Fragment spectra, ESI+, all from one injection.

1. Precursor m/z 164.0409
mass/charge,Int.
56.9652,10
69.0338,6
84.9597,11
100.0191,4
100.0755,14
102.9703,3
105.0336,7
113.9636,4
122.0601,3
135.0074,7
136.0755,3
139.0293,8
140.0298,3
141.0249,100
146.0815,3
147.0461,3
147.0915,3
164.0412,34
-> Unassigned. RT = 5.5 min

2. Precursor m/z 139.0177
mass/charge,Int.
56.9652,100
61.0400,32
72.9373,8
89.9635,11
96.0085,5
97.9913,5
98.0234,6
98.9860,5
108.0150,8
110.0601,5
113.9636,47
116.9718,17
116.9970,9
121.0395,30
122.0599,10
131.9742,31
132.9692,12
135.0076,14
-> Unassigned. RT = 5.6 min

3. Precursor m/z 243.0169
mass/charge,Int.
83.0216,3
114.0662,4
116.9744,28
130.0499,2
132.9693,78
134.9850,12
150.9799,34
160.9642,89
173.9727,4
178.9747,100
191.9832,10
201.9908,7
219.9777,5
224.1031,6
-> Likely inorganic or metal-containing ion. RT = 5.6 min

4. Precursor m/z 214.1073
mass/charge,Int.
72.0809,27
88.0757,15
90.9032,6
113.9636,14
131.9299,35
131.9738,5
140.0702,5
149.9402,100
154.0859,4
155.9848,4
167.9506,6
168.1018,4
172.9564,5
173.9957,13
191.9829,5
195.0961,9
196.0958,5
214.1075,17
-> Ion formula probably C10H16NO4+. A better scan would help confirm this. Some main peaks are unassigned, so the spectrum may be mixed. RT = 5.6 min

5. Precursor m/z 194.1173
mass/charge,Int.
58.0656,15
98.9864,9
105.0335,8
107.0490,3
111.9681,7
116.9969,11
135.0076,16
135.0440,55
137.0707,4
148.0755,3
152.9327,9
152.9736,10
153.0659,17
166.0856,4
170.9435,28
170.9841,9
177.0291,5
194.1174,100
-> Composition C11H16NO2+; not identified further. RT = 5.6 min

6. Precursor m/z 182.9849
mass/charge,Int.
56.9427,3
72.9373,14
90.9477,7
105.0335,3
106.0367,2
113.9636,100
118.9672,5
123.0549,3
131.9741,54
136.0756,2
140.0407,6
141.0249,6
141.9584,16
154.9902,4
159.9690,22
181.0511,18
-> Likely inorganic or metal-containing ion. RT = 5.6 min

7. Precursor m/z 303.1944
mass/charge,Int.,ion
84.9597,14,
85.0283,46,C4H5O2+
88.0756,22,
95.0856,13,C7H11+
106.0864,17,
107.0856,24,C8H11+ loss of C11H16O3
111.0806,14,C7H11O+ loss of C12H16O2
119.0854,14,C9H11+ loss of C10H16O3
123.0803,23,C8H11O+ loss of C11H16O2
125.0964,100,C8H13O+ loss of C11H14O2
145.1005,13,C11H13+ loss of C8H14O3
152.9740,13,
157.1010,13,C12H13+ loss of C7H14O3
173.1324,23,C13H17+ loss of C6H10O3
185.1315,13,C14H17+ loss of C5H10O3
189.1275,16,C13H17O+ loss of C6H10O2
225.1634,13,C17H21+ loss of C2H6O3
303.1945,36,precursor
-> Ion formula probably C19H27O3+. RT = 5.6 min.
Structure candidates for C19H26O3 [M+H]+, most likely first: 5B-Androstane-3,11,17-trione, CC12CC(=O)C3C(CCC4CC(=O)CCC43C)C1CCC2=O 0.10 | other 0.90

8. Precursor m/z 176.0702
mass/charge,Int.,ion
74.9310,5,
84.9596,5,
89.9635,7,
98.9865,8,
116.0706,4,
116.9970,13,
130.0650,100,C9H8N+ loss of CH2O2
130.1227,6,
131.0686,2,
135.0074,20,
135.0551,5,
151.9386,2,
152.9733,8,
153.0182,4,
153.9369,5,
158.0815,2,
170.9844,7,
176.0697,14,precursor
-> Tentatively Indole-3-acetic acid, O=C(O)Cc1c[nH]c2ccccc12 (C10H9NO2, [M+H]+). RT = 5.6 min.
Structure candidates for C10H9NO2 [M+H]+, most likely first: Indole-3-acetic acid, O=C(O)Cc1c[nH]c2ccccc12 0.55 | other 0.45

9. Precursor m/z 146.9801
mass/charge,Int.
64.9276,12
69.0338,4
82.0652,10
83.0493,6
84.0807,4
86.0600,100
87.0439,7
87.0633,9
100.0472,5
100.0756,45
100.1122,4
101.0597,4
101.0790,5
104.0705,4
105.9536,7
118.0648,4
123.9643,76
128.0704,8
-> No confident match or formula. RT = 5.6 min

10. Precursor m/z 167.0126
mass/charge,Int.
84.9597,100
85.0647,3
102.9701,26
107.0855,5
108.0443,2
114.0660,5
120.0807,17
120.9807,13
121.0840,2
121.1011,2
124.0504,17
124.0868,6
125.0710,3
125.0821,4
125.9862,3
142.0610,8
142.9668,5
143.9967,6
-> Probably not a sample metabolite as such: calcium adduct ion, CaC5H7N2O2+. A better scan would help confirm this. RT = 5.6 min

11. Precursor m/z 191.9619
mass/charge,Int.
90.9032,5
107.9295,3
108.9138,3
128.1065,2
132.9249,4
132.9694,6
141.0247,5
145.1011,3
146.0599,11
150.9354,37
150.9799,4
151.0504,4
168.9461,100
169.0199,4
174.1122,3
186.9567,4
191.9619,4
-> Probably not a sample metabolite as such: iron adduct ion, FeC3H7N3OCl+. RT = 5.6 min

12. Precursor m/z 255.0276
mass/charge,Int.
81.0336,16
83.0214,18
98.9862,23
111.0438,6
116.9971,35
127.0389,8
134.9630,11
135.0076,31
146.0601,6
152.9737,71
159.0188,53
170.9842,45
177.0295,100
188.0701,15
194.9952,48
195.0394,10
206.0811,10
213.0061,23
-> Formula candidates: C9H8ClN4O3+ (69% of fragment height). By mass alone: 127.0389 C6H7O3+, 111.0438 C6H7O2+, 81.0336 C5H5O+. RT = 5.6 min

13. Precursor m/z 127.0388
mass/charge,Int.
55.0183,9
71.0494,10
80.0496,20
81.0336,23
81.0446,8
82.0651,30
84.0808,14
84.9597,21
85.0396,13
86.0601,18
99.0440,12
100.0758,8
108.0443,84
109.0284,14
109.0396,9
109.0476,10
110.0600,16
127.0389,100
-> Mass differences fit H2O to 109.0284, CO to 99.0440, CH2O2 to 81.0336. By mass alone: 109.0284 C6H5O2+, 99.0440 C5H7O2+, 85.0396 C3H5N2O+, 81.0446 C4H5N2+, 81.0336 C5H5O+, 71.0494 C4H7O+, 55.0183 C3H3O+. RT = 5.6 min

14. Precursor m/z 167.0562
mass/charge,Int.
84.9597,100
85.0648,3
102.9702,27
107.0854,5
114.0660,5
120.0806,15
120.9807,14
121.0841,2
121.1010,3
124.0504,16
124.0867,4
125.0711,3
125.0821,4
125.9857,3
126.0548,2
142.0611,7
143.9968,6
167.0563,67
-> Likely formula C6H6N4O2 ([M+H]+, ion C6H7N4O2+). Some main peaks are unassigned, so the spectrum may be mixed. RT = 5.7 min

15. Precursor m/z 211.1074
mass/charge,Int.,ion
68.0497,1,C4H6N+ loss of C6H9NO3
70.0653,23,C4H8N+ loss of C6H7NO3
86.0600,17,C4H8NO+ loss of C6H7NO2
98.0599,7,C5H8NO+ loss of C5H7NO2
111.0438,2,C6H7O2+ loss of C4H8N2O
114.0548,7,C5H8NO2+ loss of C5H7NO
114.0661,1,
135.0435,1,
147.0251,1,
150.9356,2,
164.0818,2,
166.0977,1,
168.9459,6,
194.0928,4,
211.1075,100,precursor
-> Tentatively Cyclic-Pro-hyp, O=C1C2CC(O)CN2C(=O)C2CCCN12 or a related isomer (C10H14N2O3, [M+H]+). Likely class: Carboxylic acids and derivatives. RT = 5.7 min.
Structure candidates for C10H14N2O3 [M+H]+, most likely first: Cyclic-Pro-hyp, O=C1C2CC(O)CN2C(=O)C2CCCN12 0.61 | other 0.39

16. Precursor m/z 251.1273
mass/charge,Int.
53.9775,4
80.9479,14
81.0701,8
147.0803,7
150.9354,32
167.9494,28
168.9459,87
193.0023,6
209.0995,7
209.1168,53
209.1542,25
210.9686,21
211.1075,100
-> Ion formula probably C14H19O4+. The call may need more than this one scan. Some main peaks are unassigned, so the spectrum may be mixed. RT = 5.7 min

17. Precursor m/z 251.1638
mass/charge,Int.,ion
80.9481,5,
81.0339,4,C5H5O+ loss of C10H18O2
111.0443,4,C6H7O2+ loss of C9H16O
135.0803,18,C9H11O+ loss of C6H12O2
150.9357,11,
167.9492,6,
168.9464,48,
179.1439,3,
191.1063,4,C12H15O2+ loss of C3H8O
191.1425,22,C13H19O+ loss of C2H4O2
193.1233,5,
209.1172,18,C12H17O3+ loss of C3H6
209.1535,92,C13H21O2+ loss of C2H2O
210.1563,11,
210.9674,5,
211.1078,56,
219.1381,11,C14H19O2+ loss of CH4O
251.1637,100,precursor
-> Likely formula C15H22O3 ([M+H]+, ion C15H23O3+). RT = 5.7 min

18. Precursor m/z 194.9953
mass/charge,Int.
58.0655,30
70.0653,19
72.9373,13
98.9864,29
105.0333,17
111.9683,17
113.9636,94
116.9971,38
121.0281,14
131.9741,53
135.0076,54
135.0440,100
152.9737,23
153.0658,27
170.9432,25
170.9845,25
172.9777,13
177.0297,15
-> Not annotated. RT = 5.7 min

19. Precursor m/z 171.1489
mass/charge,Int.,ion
61.0400,11,
72.0446,46,C3H6NO+ loss of C6H13N
83.0856,15,C6H11+ loss of C3H8N2O
84.0445,36,C4H6NO+ loss of C5H13N
88.9526,12,
89.0709,49,C3H9N2O+ loss of C6H10
95.0126,17,
97.0647,21,C6H9O+ loss of C3H10N2
98.0236,35,
100.0756,58,C5H10NO+ loss of C4H9N
119.0343,12,
124.0866,12,
125.0707,14,
126.0911,17,C7H12NO+ loss of C2H7N
130.0499,41,
148.9772,10,
154.0866,18,
171.1491,100,precursor
-> Tentatively 3-Cyclohexyl-1,1-dimethylurea, CN(C)C(=O)NC1CCCCC1 or a related isomer (C9H18N2O, [M+H]+). RT = 5.7 min.
Structure candidates for C9H18N2O [M+H]+, most likely first: 3-Cyclohexyl-1,1-dimethylurea, CN(C)C(=O)NC1CCCCC1 0.41 | other 0.59

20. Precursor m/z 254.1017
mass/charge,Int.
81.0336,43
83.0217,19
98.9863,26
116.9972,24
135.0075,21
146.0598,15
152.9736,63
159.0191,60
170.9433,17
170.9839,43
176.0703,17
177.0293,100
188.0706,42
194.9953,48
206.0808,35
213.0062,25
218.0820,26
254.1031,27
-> Probably not a sample metabolite as such: calcium adduct ion, CaC6H20N3O5+. RT = 5.7 min

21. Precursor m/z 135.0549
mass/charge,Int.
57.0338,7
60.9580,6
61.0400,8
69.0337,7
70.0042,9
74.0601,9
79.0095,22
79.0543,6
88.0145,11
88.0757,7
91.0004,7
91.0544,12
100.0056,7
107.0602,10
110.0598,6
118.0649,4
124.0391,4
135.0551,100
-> Ion formula probably C7H7N2O+. RT = 5.7 min

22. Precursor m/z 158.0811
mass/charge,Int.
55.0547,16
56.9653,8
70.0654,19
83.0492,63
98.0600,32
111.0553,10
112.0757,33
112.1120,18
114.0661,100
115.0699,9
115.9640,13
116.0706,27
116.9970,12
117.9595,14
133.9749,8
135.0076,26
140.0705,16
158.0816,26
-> Likely formula C7H11NO3 ([M+H]+, ion C7H12NO3+). RT = 5.7 min

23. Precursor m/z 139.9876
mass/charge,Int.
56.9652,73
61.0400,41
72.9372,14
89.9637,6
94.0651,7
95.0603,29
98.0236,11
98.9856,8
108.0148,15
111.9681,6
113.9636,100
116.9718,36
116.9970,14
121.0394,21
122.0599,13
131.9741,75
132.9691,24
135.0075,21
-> Unknown. RT = 5.7 min

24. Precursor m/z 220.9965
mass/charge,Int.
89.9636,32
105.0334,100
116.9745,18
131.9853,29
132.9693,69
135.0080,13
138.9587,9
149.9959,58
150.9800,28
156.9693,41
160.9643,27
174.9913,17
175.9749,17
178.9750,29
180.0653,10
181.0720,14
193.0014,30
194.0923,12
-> Probably not a sample metabolite as such: iron adduct ion, FeC3H9N4O4+. A better scan would help confirm this. RT = 5.7 min

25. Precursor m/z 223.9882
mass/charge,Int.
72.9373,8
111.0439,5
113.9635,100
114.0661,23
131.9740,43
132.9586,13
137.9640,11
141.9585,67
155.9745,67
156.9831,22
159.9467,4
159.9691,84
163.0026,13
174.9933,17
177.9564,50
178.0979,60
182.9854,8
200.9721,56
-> Likely inorganic or metal-containing ion. RT = 5.8 min

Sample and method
Organism: Homo sapiens
Acquired on: Q Exactive
Preparation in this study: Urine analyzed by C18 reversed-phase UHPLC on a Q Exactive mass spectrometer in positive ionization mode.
Sample: clinical group: healthy; method: C18 RP-UHPLC positive mode, Q Exactive; material: urine
Study: SEED Grants - - Urine
